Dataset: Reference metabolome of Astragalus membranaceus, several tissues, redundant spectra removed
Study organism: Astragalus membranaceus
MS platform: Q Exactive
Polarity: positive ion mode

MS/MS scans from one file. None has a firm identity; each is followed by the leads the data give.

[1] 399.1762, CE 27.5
- ++++ over 50%: 194.0813 [C10H12NO3+] 212.0917 [C10H14NO4+]
- +++ 15 to 50%: 152.0706 [C8H10NO2+] 182.0811 [C9H12NO3+] 271.1075 [C15H15N2O3+]
- ++ 4 to 15%: 70.0659 [C4H8N+] 131.0492 [C9H7O+] 163.0753 [C10H11O2+] 166.0863 [C9H12NO2+] 200.0920 [C9H14NO4+] 243.1125 363.1549 [C18H23N2O6+ loss of 2 H2O] 381.1652 [C18H25N2O7+ loss of H2O] 399.1767 [C18H27N2O8+ precursor]
- + up to 4%: 85.0293 86.0970 151.0392 257.0924
Result: Ion formula probably C18H27N2O8+. Estimated probability 0.84.

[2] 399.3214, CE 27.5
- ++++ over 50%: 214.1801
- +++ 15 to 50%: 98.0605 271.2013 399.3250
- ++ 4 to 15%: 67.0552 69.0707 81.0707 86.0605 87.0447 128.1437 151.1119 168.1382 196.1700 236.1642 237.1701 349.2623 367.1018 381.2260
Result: Formula candidates: C22H43N2O4+, score 0.72. Top candidate: [M+H]+ of C22H42N2O4. Assuming C22H43N2O4+: peaks explained: 271.2013 C14H27N2O3+, 214.1801 C12H24NO2+, 196.1700 C12H22NO+, 168.1382 C10H18NO+, 151.1119 C10H15O+, 128.1437 C8H18N+, 98.0605 C5H8NO+, 87.0447 C4H7O2+, 86.0605 C4H8NO+, 81.0707 C6H9+, 69.0707 C5H9+, 67.0552 C5H7+.

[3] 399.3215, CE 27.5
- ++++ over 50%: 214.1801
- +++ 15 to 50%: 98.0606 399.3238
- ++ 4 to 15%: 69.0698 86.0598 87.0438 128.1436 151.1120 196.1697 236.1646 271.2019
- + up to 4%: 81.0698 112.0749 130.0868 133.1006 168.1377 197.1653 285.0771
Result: Formula candidates: C22H43N2O4+, score 0.72. Top candidate: [M+H]+ of C22H42N2O4. Assuming C22H43N2O4+: fragments: 271.2019 C14H27N2O3+, 214.1801 C12H24NO2+, 196.1697 C12H22NO+, 151.1120 C10H15O+, 128.1436 C8H18N+, 98.0606 C5H8NO+, 87.0438 C4H7O2+, 86.0598 C4H8NO+, 69.0698 C5H9+.

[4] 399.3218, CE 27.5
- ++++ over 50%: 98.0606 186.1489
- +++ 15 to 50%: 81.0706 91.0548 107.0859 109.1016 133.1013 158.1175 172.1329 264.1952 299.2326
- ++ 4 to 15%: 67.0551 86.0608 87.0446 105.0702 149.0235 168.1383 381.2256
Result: Formula candidates: C22H43N2O4+, score 0.75. Top candidate: [M+H]+ of C22H42N2O4. Assuming C22H43N2O4+: peaks explained: 299.2326 C16H31N2O3+, 186.1489 C10H20NO2+, 172.1329 C9H18NO2+, 168.1383 C10H18NO+, 158.1175 C8H16NO2+, 149.0235 C8H5O3+, 133.1013 C10H13+, 109.1016 C8H13+, 107.0859 C8H11+, 105.0702 C8H9+, 98.0606 C5H8NO+, 91.0548 C7H7+, 87.0446 C4H7O2+, 86.0608 C4H8NO+, 81.0706 C6H9+, 67.0551 C5H7+.

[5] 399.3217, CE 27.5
- ++++ over 50%: 123.0807 [C8H11O+] 243.1702 [C12H23N2O3+]
- +++ 15 to 50%: 208.1332 [C12H18NO2+] 367.1003 399.3224 [C22H43N2O4+ precursor]
- ++ 4 to 15%: 86.0608 [C4H8NO+] 87.0447 [C4H7O2+] 95.0862 [C7H11+] 98.0608 [C5H8NO+] 104.0711 [C4H10NO2+] 105.0701 [C8H9+] 140.1073 [C8H14NO+]
- + up to 4%: 190.1231 226.1438 242.2116 323.0770 339.1072 352.0770
Result: Ion formula probably C22H43N2O4+. Estimated probability 0.87.

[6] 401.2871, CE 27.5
- ++++ over 50%: 70.0660 [C4H8N+] 401.2870 [C18H37N6O4+ precursor]
- +++ 15 to 50%: 86.0971 [C5H12N+] 112.0872 [C5H10N3+] 225.1708 [C11H21N4O+] 288.2028 [C12H26N5O3+]
- ++ 4 to 15%: 60.0566 71.0499 [C4H7O+] 72.0816 [C4H10N+] 88.0762 [C4H10NO+] 140.0822 [C6H10N3O+] 157.1086 [C6H13N4O+] 175.1192 [C6H15N4O2+] 183.1493 [C10H19N2O+] 210.1604 [C11H20N3O+] 271.1759
- + up to 4%: 115.0870 [C5H11N2O+] 207.0655 [C11H11O4+]
Result: [M+H]+ of C18H36N6O4; a weak lead is Arg-Ile-Ile, CCC(C)C(NC(=O)C(NC(=O)C(N)CCCN=C(N)N)C(C)CC)C(=O)O or something close to it. Class: Polypeptides. Estimated probability 0.52.
Structure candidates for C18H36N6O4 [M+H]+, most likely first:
  Arg-Ile-Ile, CCC(C)C(NC(=O)C(NC(=O)C(N)CCCN=C(N)N)C(C)CC)C(=O)O: 10%
  Arg-Leu-Leu, CC(C)CC(NC(=O)C(CC(C)C)NC(=O)C(N)CCCN=C(N)N)C(=O)O: 5%
  Arg-Leu-Ile, CCC(C)C(NC(=O)C(CC(C)C)NC(=O)C(N)CCCN=C(N)N)C(=O)O: 4%
  not listed: 81%

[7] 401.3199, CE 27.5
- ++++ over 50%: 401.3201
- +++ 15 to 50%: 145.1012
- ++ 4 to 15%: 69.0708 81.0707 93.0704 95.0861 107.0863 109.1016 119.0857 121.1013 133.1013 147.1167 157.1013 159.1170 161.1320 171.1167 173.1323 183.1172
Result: Formula candidates: C30H41+, score 0.82. Assuming C30H41+: main product ions: 183.1172 C14H15+, 173.1323 C13H17+, 171.1167 C13H15+, 161.1320 C12H17+, 159.1170 C12H15+, 157.1013 C12H13+, 147.1167 C11H15+, 145.1012 C11H13+, 133.1013 C10H13+, 121.1013 C9H13+, 119.0857 C9H11+, 109.1016 C8H13+, 107.0863 C8H11+, 95.0861 C7H11+, 93.0704 C7H9+, 81.0707 C6H9+, 69.0708 C5H9+.

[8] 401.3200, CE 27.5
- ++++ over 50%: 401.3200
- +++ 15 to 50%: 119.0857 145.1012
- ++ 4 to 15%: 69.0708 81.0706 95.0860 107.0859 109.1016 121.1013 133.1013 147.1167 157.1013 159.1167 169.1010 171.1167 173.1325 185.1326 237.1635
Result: Formula candidates: C30H41+, score 0.87. Assuming C30H41+: fragments: 237.1635 C18H21+, 185.1326 C14H17+, 173.1325 C13H17+, 171.1167 C13H15+, 169.1010 C13H13+, 159.1167 C12H15+, 157.1013 C12H13+, 147.1167 C11H15+, 145.1012 C11H13+, 133.1013 C10H13+, 121.1013 C9H13+, 119.0857 C9H11+, 109.1016 C8H13+, 107.0859 C8H11+, 95.0860 C7H11+, 81.0706 C6H9+, 69.0708 C5H9+.

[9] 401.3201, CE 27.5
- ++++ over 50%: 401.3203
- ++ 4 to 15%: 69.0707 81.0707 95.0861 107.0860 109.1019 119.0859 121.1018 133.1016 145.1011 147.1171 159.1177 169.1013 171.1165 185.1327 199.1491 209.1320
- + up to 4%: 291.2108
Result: Formula candidates: C30H41+, score 0.81. Assuming C30H41+: assigned ions: 291.2108 C22H27+, 209.1320 C16H17+, 199.1491 C15H19+, 185.1327 C14H17+, 171.1165 C13H15+, 169.1013 C13H13+, 159.1177 C12H15+, 147.1171 C11H15+, 145.1011 C11H13+, 133.1016 C10H13+, 121.1018 C9H13+, 119.0859 C9H11+, 109.1019 C8H13+, 107.0860 C8H11+, 95.0861 C7H11+, 81.0707 C6H9+, 69.0707 C5H9+.

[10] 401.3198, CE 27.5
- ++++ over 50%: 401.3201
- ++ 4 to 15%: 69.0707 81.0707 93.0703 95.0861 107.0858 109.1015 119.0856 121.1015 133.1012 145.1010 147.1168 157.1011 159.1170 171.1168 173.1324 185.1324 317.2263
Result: Formula candidates: C30H41+, score 0.81. Assuming C30H41+: main product ions: 317.2263 C24H29+, 185.1324 C14H17+, 173.1324 C13H17+, 171.1168 C13H15+, 159.1170 C12H15+, 157.1011 C12H13+, 147.1168 C11H15+, 145.1010 C11H13+, 133.1012 C10H13+, 121.1015 C9H13+, 119.0856 C9H11+, 109.1015 C8H13+, 107.0858 C8H11+, 95.0861 C7H11+, 93.0703 C7H9+, 81.0707 C6H9+, 69.0707 C5H9+.

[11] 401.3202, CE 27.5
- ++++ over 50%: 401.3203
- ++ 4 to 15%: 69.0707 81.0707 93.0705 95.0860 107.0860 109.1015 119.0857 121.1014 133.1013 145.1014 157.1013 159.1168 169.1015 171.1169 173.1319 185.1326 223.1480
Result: Formula candidates: C30H41+, score 0.78. Assuming C30H41+: peaks explained: 223.1480 C17H19+, 185.1326 C14H17+, 173.1319 C13H17+, 171.1169 C13H15+, 169.1015 C13H13+, 159.1168 C12H15+, 157.1013 C12H13+, 145.1014 C11H13+, 133.1013 C10H13+, 121.1014 C9H13+, 119.0857 C9H11+, 109.1015 C8H13+, 107.0860 C8H11+, 95.0860 C7H11+, 93.0705 C7H9+, 81.0707 C6H9+, 69.0707 C5H9+.

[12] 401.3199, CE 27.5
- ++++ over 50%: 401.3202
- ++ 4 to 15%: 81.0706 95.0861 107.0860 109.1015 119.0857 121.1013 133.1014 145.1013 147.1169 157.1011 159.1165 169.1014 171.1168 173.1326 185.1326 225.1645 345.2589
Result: Formula candidates: C30H41+, score 0.85. Assuming C30H41+: main product ions: 345.2589 C26H33+, 225.1645 C17H21+, 185.1326 C14H17+, 173.1326 C13H17+, 171.1168 C13H15+, 169.1014 C13H13+, 159.1165 C12H15+, 157.1011 C12H13+, 147.1169 C11H15+, 145.1013 C11H13+, 133.1014 C10H13+, 121.1013 C9H13+, 119.0857 C9H11+, 109.1015 C8H13+, 107.0860 C8H11+, 95.0861 C7H11+, 81.0706 C6H9+. Mass differences fit C4H8 to 345.2589.

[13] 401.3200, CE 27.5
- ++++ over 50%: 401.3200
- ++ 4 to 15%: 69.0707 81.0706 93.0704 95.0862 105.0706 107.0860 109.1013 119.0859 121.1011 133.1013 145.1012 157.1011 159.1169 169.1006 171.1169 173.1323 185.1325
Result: Formula candidates: C30H41+, score 0.85. Assuming C30H41+: main product ions: 185.1325 C14H17+, 173.1323 C13H17+, 171.1169 C13H15+, 169.1006 C13H13+, 159.1169 C12H15+, 157.1011 C12H13+, 145.1012 C11H13+, 133.1013 C10H13+, 121.1011 C9H13+, 119.0859 C9H11+, 109.1013 C8H13+, 107.0860 C8H11+, 105.0706 C8H9+, 95.0862 C7H11+, 93.0704 C7H9+, 81.0706 C6H9+, 69.0707 C5H9+.

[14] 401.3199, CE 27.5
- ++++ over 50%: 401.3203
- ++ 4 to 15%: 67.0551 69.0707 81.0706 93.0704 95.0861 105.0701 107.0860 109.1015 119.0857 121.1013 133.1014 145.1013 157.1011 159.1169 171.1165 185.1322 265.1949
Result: Formula candidates: C30H41+, score 0.78. Assuming C30H41+: fragment formulas: 265.1949 C20H25+, 185.1322 C14H17+, 171.1165 C13H15+, 159.1169 C12H15+, 157.1011 C12H13+, 145.1013 C11H13+, 133.1014 C10H13+, 121.1013 C9H13+, 119.0857 C9H11+, 109.1015 C8H13+, 107.0860 C8H11+, 105.0701 C8H9+, 95.0861 C7H11+, 93.0704 C7H9+, 81.0706 C6H9+, 69.0707 C5H9+, 67.0551 C5H7+.

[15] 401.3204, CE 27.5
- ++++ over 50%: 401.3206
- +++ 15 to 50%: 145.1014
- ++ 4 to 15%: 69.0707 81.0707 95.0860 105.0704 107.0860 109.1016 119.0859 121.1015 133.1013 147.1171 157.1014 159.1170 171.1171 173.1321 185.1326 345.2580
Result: Formula candidates: C30H41+, score 0.78. Assuming C30H41+: peaks explained: 345.2580 C26H33+, 185.1326 C14H17+, 173.1321 C13H17+, 171.1171 C13H15+, 159.1170 C12H15+, 157.1014 C12H13+, 147.1171 C11H15+, 145.1014 C11H13+, 133.1013 C10H13+, 121.1015 C9H13+, 119.0859 C9H11+, 109.1016 C8H13+, 107.0860 C8H11+, 105.0704 C8H9+, 95.0860 C7H11+, 81.0707 C6H9+, 69.0707 C5H9+. Mass differences fit C4H8 to 345.2580.

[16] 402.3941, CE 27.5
- ++++ over 50%: 340.3572 [C22H46NO+ loss of C2H6O2] 402.3940 [C24H52NO3+ precursor]
- +++ 15 to 50%: 88.0763 [C4H10NO+]
- ++ 4 to 15%: 70.0660 [C4H8N+] 102.0918 [C5H12NO+]
- + up to 4%: 57.0708 [C4H9+] 71.0863 146.1187 384.3824
Result: [M+H]+ of C24H51NO3; a weak lead is 2-[2-(2-hydroxyethoxy)ethyl-octadecylamino]ethanol, CCCCCCCCCCCCCCCCCCN(CCO)CCOCCO or something close to it. Class: Organonitrogen compounds. Estimated probability 0.64.
Structure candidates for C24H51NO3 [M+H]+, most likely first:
  2-[2-(2-hydroxyethoxy)ethyl-octadecylamino]ethanol, CCCCCCCCCCCCCCCCCCN(CCO)CCOCCO: 64%
  not listed: 36%

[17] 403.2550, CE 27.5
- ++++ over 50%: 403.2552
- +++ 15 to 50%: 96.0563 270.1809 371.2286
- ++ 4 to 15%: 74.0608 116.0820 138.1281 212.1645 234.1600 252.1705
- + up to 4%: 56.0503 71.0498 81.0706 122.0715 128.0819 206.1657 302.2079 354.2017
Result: Formula candidates: C18H35N4O6+, score 0.38. Mass differences fit CH4O to 371.2286. By mass alone: 138.1281 C9H16N+, 116.0820 C4H10N3O+.

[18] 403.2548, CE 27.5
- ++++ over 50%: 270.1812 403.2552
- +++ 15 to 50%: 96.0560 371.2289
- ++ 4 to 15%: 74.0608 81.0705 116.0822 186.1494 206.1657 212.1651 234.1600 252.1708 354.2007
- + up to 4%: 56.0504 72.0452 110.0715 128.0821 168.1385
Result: Formula candidates: C18H35N4O6+, score 0.09. Mass differences fit CH4O to 371.2289. By mass alone: 168.1385 C10H18NO+, 128.0821 C5H10N3O+, 116.0822 C4H10N3O+, 110.0715 C5H8N3+, 96.0560 C4H6N3+, 81.0705 C6H9+.

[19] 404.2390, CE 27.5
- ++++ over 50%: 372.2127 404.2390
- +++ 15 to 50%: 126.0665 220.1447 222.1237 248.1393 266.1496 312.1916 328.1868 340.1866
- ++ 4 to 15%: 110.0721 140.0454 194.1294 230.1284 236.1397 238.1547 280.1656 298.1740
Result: Formula candidates: C18H34N3O7+, score 0.22. Mass differences fit CH4O to 372.2127. By mass alone: 126.0665 C5H8N3O+.

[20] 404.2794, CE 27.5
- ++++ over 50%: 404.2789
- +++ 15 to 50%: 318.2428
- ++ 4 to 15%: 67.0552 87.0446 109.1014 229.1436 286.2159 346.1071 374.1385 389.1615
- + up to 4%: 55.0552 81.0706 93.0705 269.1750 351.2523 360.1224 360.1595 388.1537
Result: By mass alone: 109.1014 C8H13+, 93.0705 C7H9+, 87.0446 C4H7O2+.

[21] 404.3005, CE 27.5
- ++++ over 50%: 81.0706 [C6H9+] 93.0705 [C7H9+] 269.1745 351.2531 [C21H35O4+ loss of 2 H2O + NH3]
- +++ 15 to 50%: 57.0344 [C3H5O+] 67.0552 [C5H7+] 69.0708 [C5H9+] 71.0864 [C5H11+] 79.0550 [C6H7+] 83.0863 [C6H11+] 91.0547 [C7H7+] 95.0860 [C7H11+] 105.0704 [C8H9+] 107.0861 [C8H11+] 159.1169 [C12H15+] 177.1273 [C12H17O+] 227.1269 277.2162 [C18H29O2+]
Result: Likely formula C21H38O6 ([M+NH4]+, ion C21H42NO6+). Estimated probability 0.96.

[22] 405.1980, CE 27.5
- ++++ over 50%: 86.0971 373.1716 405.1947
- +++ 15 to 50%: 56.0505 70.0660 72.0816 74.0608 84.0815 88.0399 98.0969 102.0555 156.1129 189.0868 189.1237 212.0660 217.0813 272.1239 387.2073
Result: Formula candidates: C16H29N4O8+, score 0.13. Mass differences fit CH4O to 373.1716. By mass alone: 156.1129 C7H14N3O+, 102.0555 C4H8NO2+, 98.0969 C6H12N+, 88.0399 C3H6NO2+, 86.0971 C5H12N+, 84.0815 C5H10N+. Possible markers: 86.0971 (leucine or isoleucine immonium), 84.0815 (lysine or pipecolate immonium).

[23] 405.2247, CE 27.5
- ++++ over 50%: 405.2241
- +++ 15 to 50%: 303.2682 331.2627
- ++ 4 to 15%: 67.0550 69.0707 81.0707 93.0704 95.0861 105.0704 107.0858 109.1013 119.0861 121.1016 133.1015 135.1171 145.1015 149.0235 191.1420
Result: By mass alone: 145.1015 C11H13+, 135.1171 C10H15+, 133.1015 C10H13+, 121.1016 C9H13+, 119.0861 C9H11+, 109.1013 C8H13+, 107.0858 C8H11+, 105.0704 C8H9+, 95.0861 C7H11+, 93.0704 C7H9+.

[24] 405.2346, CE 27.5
- ++++ over 50%: 405.2373 [C17H33N4O7+ precursor]
- +++ 15 to 50%: 76.0514 86.0971 [C5H12N+] 96.0562 [C4H6N3+] 114.0665 [C4H8N3O+] 124.1124 [C8H14N+] 387.2247 [C17H31N4O6+ loss of H2O]
- ++ 4 to 15%: 56.0504 [C3H6N+] 81.0341 [C5H5O+] 102.0554 [C4H8NO2+] 118.0505 [C4H8NO3+] 160.0718 [C5H10N3O3+] 177.0984 [C5H13N4O3+] 193.1226 [C12H17O2+] 211.1331 [C12H19O3+] 258.1458 [C11H20N3O4+] 286.1769 [C13H24N3O4+] 304.1871 [C13H26N3O5+]
Result: Ion formula probably C17H33N4O7+. Estimated probability 0.60.

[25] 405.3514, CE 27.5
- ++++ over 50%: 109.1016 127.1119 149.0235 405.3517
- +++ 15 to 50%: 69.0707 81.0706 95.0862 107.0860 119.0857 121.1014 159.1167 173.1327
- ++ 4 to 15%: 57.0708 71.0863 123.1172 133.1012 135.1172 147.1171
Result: By mass alone: 173.1327 C13H17+, 159.1167 C12H15+, 147.1171 C11H15+, 135.1172 C10H15+, 133.1012 C10H13+, 127.1119 C8H15O+, 123.1172 C9H15+, 121.1014 C9H13+, 119.0857 C9H11+, 109.1016 C8H13+, 107.0860 C8H11+, 95.0862 C7H11+, 81.0706 C6H9+.
